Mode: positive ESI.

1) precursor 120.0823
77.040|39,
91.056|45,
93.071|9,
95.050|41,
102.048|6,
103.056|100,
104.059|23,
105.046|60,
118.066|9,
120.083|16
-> Ion formula C8H10N+; adduct and structure open. Much of the strong signal is not assigned to this ion. Eluted at 0.5 min.

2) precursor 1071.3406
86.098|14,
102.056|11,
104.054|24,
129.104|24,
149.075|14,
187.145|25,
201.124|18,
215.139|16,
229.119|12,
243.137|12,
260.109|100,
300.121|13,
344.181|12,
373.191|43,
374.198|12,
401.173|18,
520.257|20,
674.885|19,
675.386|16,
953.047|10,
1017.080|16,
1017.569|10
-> Small ions: 102.056 C4H8NO2+, 86.098 C5H12N+. No formula scored well. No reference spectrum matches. Eluted at 4.0 min.

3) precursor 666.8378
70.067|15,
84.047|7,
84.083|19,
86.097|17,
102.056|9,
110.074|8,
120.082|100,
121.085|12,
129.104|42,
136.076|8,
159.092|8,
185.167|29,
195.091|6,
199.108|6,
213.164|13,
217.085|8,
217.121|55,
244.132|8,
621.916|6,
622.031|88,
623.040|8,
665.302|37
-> Small ions: 120.082 C8H10N+, 102.056 C4H8NO2+, 86.097 C5H12N+, 84.083 C5H10N+, 70.067 C4H8N+. No formula scored well. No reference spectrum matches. Eluted at 4.1 min.

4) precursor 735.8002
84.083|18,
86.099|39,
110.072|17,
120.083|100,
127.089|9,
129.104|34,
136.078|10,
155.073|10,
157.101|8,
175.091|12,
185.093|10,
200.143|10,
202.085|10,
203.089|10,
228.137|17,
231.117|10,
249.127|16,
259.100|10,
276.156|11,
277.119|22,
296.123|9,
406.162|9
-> Small ions: 136.078 C8H10NO+, 129.104 C6H13N2O+, 120.083 C8H10N+, 84.083 C5H10N+. No formula scored well. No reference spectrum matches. Eluted at 4.8 min.

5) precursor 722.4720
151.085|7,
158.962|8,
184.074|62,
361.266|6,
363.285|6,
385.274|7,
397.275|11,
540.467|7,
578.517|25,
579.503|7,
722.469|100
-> Ranked ion formulas (unconfirmed): C38H70NNaO8P+ (100% of fragment height). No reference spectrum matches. Eluted at 9.7 min.

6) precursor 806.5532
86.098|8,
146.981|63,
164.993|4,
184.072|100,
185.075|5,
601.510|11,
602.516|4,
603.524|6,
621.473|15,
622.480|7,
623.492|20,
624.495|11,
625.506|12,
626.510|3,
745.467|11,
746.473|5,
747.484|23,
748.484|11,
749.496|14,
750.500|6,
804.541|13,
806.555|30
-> Losses from the precursor: C3H9N to 747.484. Small ions: 86.098 C5H12N+. No formula scored well. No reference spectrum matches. Eluted at 9.7 min.

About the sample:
Sample origin: Mus musculus
Acquired on: impact
Preparation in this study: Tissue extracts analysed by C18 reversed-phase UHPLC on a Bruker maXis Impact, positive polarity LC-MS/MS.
Material: vagina
Method: C18 RP-UHPLC positive maXis Impact
Treatment: Trichomonas colonization
